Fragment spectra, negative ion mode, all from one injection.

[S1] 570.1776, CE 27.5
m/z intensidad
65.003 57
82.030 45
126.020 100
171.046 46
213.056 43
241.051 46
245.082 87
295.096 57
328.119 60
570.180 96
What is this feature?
Fragments with one fitting formula: 126.020 C5H4NO3-, 82.030 C4H4NO-. No confident formula. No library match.

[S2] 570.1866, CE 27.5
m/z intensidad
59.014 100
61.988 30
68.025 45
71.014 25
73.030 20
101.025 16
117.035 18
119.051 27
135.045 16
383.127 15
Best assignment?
Fragments with one fitting formula: 101.025 C4H5O3-, 73.030 C3H5O2-, 71.014 C3H3O2-, 68.025 C2H2N3-, 59.014 C2H3O2-. No confident formula. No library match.

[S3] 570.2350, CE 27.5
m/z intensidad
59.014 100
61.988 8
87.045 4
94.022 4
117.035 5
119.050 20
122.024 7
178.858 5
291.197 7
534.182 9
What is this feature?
Ranked ion formulas (unconfirmed): C30H36NO10- (score 0.85, explains 71%). Top candidate: [M-H]- of C30H37NO10. Under C30H36NO10-: fragment formulas: 291.197 C18H27O3-, 122.024 C6H4NO2-, 119.050 C8H7O-, 117.035 C8H5O-, 87.045 C4H7O2-, 59.014 C2H3O2-. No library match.

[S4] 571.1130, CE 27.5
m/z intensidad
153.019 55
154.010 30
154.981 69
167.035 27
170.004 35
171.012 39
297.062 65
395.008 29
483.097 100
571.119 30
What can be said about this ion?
Ranked ion formulas (unconfirmed): C24H27O14S- (score 0.21, explains 100%). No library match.

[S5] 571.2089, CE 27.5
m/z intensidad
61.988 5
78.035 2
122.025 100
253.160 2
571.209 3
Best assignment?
Best ion formula, uncertain: C32H31N2O8-.
Annotated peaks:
  m/z 122.025 C6H4NO2-
  m/z 571.209 C32H31N2O8- (precursor)
Chance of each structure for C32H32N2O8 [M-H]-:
  20% CC1=CC(=O)CC2C1(C)C(OC(=O)c1cccnc1)C(OC(=O)c1cccnc1)C(C)(O)C2(C)C=CC1=CC(=O)OC1
  80% other

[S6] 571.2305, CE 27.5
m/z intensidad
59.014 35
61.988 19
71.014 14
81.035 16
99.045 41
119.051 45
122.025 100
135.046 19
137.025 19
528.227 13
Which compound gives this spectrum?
Fragments with one fitting formula: 99.045 C5H7O2-, 81.035 C5H5O-, 71.014 C3H3O2-, 59.014 C2H3O2-. No confident formula. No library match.

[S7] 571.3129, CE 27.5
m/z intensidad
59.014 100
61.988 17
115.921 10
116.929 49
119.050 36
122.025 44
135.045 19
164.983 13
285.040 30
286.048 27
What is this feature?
Fragments with one fitting formula: 59.014 C2H3O2-. No confident formula. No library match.

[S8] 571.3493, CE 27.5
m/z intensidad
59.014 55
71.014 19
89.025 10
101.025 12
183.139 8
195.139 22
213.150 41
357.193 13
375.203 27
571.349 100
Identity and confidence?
Best ion formula, uncertain: C30H51O10-.
Annotated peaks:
  m/z 59.014 C2H3O2-
  m/z 71.014 C3H3O2-
  m/z 89.025 C3H5O3-
  m/z 101.025 C4H5O3-
  m/z 183.139 C11H19O2-
  m/z 195.139 C12H19O2-
  m/z 213.150 C12H21O3-
  m/z 357.193 C18H29O7-
  m/z 375.203 C18H31O8-
  m/z 571.349 C30H51O10- (precursor)

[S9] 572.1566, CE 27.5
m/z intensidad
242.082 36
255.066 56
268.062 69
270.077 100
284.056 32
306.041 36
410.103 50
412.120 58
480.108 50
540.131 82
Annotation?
Losses from the precursor: CH4O to 540.131, C6H10O5 to 410.103. Ranked ion formulas (unconfirmed): C31H26NO10- (score 0.85, explains 96%). Top candidate: [M-H]- of C31H27NO10. Under C31H26NO10-: peaks explained: 540.131 C30H22NO9-, 480.108 C28H18NO7-, 412.120 C25H18NO5-, 410.103 C25H16NO5-, 284.056 C15H10NO5-, 270.077 C15H12NO4-, 268.062 C15H10NO4-, 255.066 C15H11O4-, 242.082 C14H12NO3-. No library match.

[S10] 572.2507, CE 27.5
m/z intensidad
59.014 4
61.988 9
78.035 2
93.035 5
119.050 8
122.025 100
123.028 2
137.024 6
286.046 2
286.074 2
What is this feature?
Best ion formula, uncertain: C30H38NO10-.
Annotated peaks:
  m/z 59.014 C2H3O2-
  m/z 93.035 C6H5O-
  m/z 119.050 C8H7O-
  m/z 122.025 C6H4NO2-
  m/z 137.024 C7H5O3-

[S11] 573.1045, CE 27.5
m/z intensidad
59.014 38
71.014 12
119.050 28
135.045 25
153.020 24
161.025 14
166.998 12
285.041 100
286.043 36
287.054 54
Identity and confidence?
Fragments with one fitting formula: 71.014 C3H3O2-, 59.014 C2H3O2-. No confident formula. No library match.

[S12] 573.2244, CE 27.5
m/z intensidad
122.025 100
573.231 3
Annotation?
Best ion formula, uncertain: C32H33N2O8-.
Annotated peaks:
  m/z 122.025 C6H4NO2-
  m/z 573.231 C32H33N2O8- (precursor)
Chance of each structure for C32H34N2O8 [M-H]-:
  14% 7-O-Nicotinoyl scutebarbatine H, (rel), CC1=CCCC2C1(C)C(OC(=O)c1cccnc1)C(OC(=O)c1cccnc1)C(C)(O)C2(C)C1CC2=C(O1)C(=O)OC2
  86% other

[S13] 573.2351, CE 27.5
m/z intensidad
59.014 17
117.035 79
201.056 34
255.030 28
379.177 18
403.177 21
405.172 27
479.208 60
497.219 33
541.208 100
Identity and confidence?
Best ion formula, uncertain: C30H37O11-.
Annotated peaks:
  m/z 59.014 C2H3O2-
  m/z 117.035 C8H5O-
  m/z 201.056 C12H9O3-
  m/z 379.177 C20H27O7-
  m/z 403.177 C22H27O7-
  m/z 405.172 C25H25O5-
  m/z 479.208 C28H31O7- loss of C2H6O4
  m/z 497.219 C28H33O8- loss of C2H4O3
  m/z 541.208 C29H33O10- loss of CH4O

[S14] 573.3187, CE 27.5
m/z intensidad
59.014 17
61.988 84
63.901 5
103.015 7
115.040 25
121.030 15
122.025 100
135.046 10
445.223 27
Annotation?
Best ion formula, uncertain: C31H45N2O8-.
Annotated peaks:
  m/z 59.014 C2H3O2-
  m/z 103.015 C2H3N2O3-
  m/z 115.040 C5H7O3-
  m/z 121.030 C7H5O2-
  m/z 122.025 C6H4NO2-
  m/z 135.046 C8H7O2-
  m/z 445.223 C25H33O7-

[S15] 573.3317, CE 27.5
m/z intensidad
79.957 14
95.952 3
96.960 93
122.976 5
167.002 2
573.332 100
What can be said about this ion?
Ion C26H53O11S-, likely [M-H]- of C26H54O11S; structure open.
Annotated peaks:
  m/z 96.960 HO4S-
  m/z 122.976 C2H3O4S-
  m/z 573.332 C26H53O11S- (precursor)
Chance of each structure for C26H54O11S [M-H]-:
  46% CCCCCCCCCCCCOCCOCCOCCOCCOCCOCCOCCOS(=O)(=O)O
  54% other

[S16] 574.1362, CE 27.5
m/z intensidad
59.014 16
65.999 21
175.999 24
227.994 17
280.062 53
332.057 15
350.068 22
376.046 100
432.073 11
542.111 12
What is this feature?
Losses from the precursor: CH4O to 542.111. Ranked ion formulas (unconfirmed): C30H24NO11- (score 0.75, explains 100%). Top candidate: [M-H]- of C30H25NO11. Under C30H24NO11-: assigned ions: 542.111 C29H20NO10-, 432.073 C23H14NO8-, 350.068 C19H12NO6-, 332.057 C19H10NO5-, 280.062 C16H10NO4-, 65.999 C3NO-, 59.014 C2H3O2-. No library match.

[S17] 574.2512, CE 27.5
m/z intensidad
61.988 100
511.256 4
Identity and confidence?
Ranked ion formulas (unconfirmed): C26H40NO13- (score 0.86, explains 100%); C27H44NO8S2- (score 0.12, explains 100%). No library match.

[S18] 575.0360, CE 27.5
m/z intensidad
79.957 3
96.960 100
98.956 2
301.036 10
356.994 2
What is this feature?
Likely inorganic or metal-containing ion.

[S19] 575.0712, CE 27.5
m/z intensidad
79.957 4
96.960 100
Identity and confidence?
Likely inorganic or metal-containing ion.

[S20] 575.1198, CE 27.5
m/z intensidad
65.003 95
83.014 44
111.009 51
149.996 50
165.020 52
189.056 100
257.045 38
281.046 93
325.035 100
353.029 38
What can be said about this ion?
Best ion formula, uncertain: C30H23O12-.
Annotated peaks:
  m/z 65.003 C4HO-
  m/z 83.014 C4H3O2-
  m/z 111.009 C5H3O3-
  m/z 165.020 C8H5O4-
  m/z 189.056 C11H9O3-
  m/z 257.045 C14H9O5-
  m/z 281.046 C16H9O5-
  m/z 325.035 C17H9O7-

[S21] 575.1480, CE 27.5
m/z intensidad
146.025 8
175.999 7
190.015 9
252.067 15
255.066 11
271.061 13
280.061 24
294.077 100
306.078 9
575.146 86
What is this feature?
Ranked ion formulas (unconfirmed): C21H27N4O15- (score 0.49, explains 100%). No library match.

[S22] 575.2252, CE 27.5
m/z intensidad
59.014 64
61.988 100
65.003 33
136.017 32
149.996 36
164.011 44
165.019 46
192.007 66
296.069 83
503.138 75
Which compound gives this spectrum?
Fragments with one fitting formula: 59.014 C2H3O2-. No confident formula. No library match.

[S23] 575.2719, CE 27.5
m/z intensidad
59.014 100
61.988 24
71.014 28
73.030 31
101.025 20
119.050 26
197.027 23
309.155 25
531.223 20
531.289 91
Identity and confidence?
Best ion formula, uncertain: C27H43O13-.
Annotated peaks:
  m/z 59.014 C2H3O2-
  m/z 71.014 C3H3O2-
  m/z 73.030 C3H5O2-
  m/z 101.025 C4H5O3-
  m/z 119.050 C8H7O-
  m/z 309.155 C13H25O8-

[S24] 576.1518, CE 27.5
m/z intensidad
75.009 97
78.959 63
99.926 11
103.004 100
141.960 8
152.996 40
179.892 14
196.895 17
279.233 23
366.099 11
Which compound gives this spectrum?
Fragments with one fitting formula: 103.004 C3H3O4-, 75.009 C2H3O3-. No confident formula. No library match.

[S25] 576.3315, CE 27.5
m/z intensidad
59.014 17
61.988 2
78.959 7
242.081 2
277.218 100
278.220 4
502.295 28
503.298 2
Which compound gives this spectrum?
Ion C28H51NO9P-, likely [M+CH3COO]- of C26H48NO7P; structure open.
Annotated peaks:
  m/z 59.014 C2H3O2-
  m/z 78.959 O3P-
  m/z 277.218 C18H29O2-
  m/z 502.295 C25H45NO7P- loss of C3H6O2

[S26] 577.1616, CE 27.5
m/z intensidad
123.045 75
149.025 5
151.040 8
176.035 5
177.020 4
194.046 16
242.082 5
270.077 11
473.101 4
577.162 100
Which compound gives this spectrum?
Ranked ion formulas (unconfirmed): C33H25N2O8- (score 0.55, explains 96%). Top candidate: [M-H]- of C33H26N2O8. Under C33H25N2O8-: peaks explained: 473.101 C25H17N2O8-, 270.077 C15H12NO4-, 242.082 C14H12NO3-, 194.046 C9H8NO4-, 177.020 C9H5O4-, 176.035 C9H6NO3-, 151.040 C8H7O3-, 149.025 C8H5O3-, 123.045 C7H7O2-. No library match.

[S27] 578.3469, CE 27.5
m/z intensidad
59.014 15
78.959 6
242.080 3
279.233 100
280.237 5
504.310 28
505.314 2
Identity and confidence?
Tentatively the lipid LPC 18:2 (C26H50NO7P, [M+CH3COO]-).
Annotated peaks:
  m/z 59.014 C2H3O2-
  m/z 78.959 O3P-
  m/z 279.233 C18H31O2-
  m/z 504.310 C25H47NO7P- loss of C3H6O2

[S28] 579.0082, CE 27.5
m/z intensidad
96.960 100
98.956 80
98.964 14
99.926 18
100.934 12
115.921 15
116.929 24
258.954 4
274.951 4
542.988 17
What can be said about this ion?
Likely inorganic or metal-containing ion.

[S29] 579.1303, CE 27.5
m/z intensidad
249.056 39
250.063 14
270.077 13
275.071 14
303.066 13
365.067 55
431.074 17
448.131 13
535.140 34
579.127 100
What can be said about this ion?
Losses from the precursor: CO2 to 535.140. No confident formula. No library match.

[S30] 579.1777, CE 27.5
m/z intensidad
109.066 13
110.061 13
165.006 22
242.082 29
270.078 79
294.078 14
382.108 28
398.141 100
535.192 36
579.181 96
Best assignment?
Fragments with one fitting formula: 110.061 C6H8NO-, 109.066 C7H9O-. No confident formula. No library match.

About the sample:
Organism listed for the study: Scutellaria barbata
MS platform: Q Exactive
Dataset: Reference metabolome of Scutellaria barbata, several tissues, redundant spectra removed
